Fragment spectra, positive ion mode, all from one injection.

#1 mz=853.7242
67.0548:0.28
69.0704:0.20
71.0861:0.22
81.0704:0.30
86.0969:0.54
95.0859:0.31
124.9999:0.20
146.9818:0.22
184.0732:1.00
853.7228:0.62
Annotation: Small ions: 95.0859 C7H11+, 86.0969 C5H12N+, 81.0704 C6H9+, 71.0861 C5H11+, 69.0704 C5H9+, 67.0548 C5H7+. It comes off at 310 s.

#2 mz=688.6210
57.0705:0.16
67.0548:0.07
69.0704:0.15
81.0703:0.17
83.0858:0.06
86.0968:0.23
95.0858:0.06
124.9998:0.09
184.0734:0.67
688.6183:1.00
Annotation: Small ions: 95.0858 C7H11+, 86.0968 C5H12N+, 83.0858 C6H11+, 81.0703 C6H9+, 69.0704 C5H9+, 67.0548 C5H7+, 57.0705 C4H9+. It comes off at 309 s.

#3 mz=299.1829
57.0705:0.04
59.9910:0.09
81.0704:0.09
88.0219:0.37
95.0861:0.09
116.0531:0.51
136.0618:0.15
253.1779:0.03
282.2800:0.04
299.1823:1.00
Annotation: Small ions: 95.0861 C7H11+, 81.0704 C6H9+, 57.0705 C4H9+. It comes off at 312 s.

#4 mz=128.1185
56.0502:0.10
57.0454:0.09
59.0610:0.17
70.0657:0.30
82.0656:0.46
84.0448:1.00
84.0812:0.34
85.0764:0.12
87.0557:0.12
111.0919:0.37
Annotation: Ion formula C6H14N3+; adduct and structure open. (p = 0.99). It comes off at 314 s.
Fragment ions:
111.0919: C6H11N2+ (NH3 lost)
85.0764: C4H9N2+ (C2H5N lost)
84.0812: C5H10N+ (CH4N2 lost)
82.0656: C5H8N+ (CH6N2 lost)
70.0657: C4H8N+ (C2H6N2 lost)
59.0610: C2H7N2+ (C4H7N lost)
57.0454: C2H5N2+ (C4H9N lost)
56.0502: C3H6N+ (C3H8N2 lost)

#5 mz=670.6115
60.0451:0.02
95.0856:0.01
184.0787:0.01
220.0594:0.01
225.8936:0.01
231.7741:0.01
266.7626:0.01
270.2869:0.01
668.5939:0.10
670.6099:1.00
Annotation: Ion formula C42H81NNaO3+; adduct and structure open. Another ion of the same compound would help confirm this. It comes off at 307 s.

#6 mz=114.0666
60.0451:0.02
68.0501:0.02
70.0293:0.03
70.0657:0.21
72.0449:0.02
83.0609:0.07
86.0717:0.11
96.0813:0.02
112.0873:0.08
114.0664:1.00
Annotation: Ion formula C4H8N3O+; adduct and structure open. It comes off at 311 s.

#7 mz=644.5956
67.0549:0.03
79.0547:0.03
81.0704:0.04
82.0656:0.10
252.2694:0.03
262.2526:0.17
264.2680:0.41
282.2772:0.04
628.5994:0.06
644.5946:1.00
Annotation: Tentatively the lipid Cer 40:1;O2 (C40H79NO3, [M+Na]+). (p = 0.57). It comes off at 310 s.
Fragment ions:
644.5946: C40H79NNaO3+ precursor
262.2526: C18H32N+
252.2694: C17H34N+
82.0656: C5H8N+
81.0704: C6H9+
79.0547: C6H7+
67.0549: C5H7+

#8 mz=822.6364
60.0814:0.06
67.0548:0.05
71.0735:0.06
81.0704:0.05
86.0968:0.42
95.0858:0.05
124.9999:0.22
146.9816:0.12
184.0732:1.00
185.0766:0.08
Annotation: Probably PC O-40:5, C48H88NO7P, as [M+H]+. (p = 0.88). It comes off at 313 s.
Fragment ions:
184.0732: C5H15NO4P+
124.9999: C2H6O4P+
95.0858: C7H11+
86.0968: C5H12N+
81.0704: C6H9+
67.0548: C5H7+
60.0814: C3H10N+

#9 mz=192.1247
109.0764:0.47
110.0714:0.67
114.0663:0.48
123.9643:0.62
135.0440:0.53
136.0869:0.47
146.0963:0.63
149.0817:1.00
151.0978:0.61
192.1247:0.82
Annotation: Best ion formula, uncertain: C9H14N5+. (p = 0.78). It comes off at 309 s.
Fragment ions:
192.1247: C9H14N5+ precursor
151.0978: C7H11N4+ (C2H3N lost)
149.0817: C7H9N4+ (C2H5N lost)
136.0869: C7H10N3+ (C2H4N2 lost)
110.0714: C5H8N3+ (C4H6N2 lost)
109.0764: C6H9N2+ (C3H5N3 lost)

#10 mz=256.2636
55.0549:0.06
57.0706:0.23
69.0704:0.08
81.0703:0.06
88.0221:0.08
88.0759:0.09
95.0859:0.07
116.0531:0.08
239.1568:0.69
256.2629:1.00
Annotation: Ion formula C16H34NO+; adduct and structure open. It comes off at 310 s.

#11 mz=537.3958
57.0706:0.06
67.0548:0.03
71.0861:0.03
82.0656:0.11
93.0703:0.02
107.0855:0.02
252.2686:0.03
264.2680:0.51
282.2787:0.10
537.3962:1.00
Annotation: Small ions: 82.0656 C5H8N+, 71.0861 C5H11+, 67.0548 C5H7+, 57.0706 C4H9+. It comes off at 309 s.

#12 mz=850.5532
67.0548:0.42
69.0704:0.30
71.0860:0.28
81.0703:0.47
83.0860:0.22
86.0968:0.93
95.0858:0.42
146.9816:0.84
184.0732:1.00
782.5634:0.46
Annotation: Small ions: 95.0858 C7H11+, 86.0968 C5H12N+, 83.0860 C6H11+, 81.0703 C6H9+, 71.0860 C5H11+, 69.0704 C5H9+, 67.0548 C5H7+. It comes off at 308 s.

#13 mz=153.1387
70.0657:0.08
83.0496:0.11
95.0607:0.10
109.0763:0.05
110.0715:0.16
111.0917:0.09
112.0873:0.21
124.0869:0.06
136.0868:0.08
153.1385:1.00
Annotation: Best ion formula, uncertain: C9H17N2+. This scan alone may not settle the call. It comes off at 315 s.

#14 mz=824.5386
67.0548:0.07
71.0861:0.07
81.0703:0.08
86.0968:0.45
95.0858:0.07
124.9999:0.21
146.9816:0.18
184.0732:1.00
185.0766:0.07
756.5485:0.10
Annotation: Best ion formula, uncertain: C43H80NNaO10P+. Another ion of the same compound would help confirm this. (p = 0.85). It comes off at 313 s.
Fragment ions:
146.9816: C2H5NaO4P+
95.0858: C7H11+
86.0968: C5H12N+
81.0703: C6H9+
71.0861: C5H11+
67.0548: C5H7+

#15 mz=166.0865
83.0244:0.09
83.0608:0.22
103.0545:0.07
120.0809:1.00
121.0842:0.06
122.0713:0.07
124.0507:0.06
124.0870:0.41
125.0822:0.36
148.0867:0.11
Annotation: [M+H]+ of C9H11NO2, probably Phenylalanine, NC(Cc1ccccc1)C(=O)O. It comes off at 308 s.

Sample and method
MS platform: Q Exactive Plus
Method: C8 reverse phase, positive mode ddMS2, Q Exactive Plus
Run type: pooled QC
Title: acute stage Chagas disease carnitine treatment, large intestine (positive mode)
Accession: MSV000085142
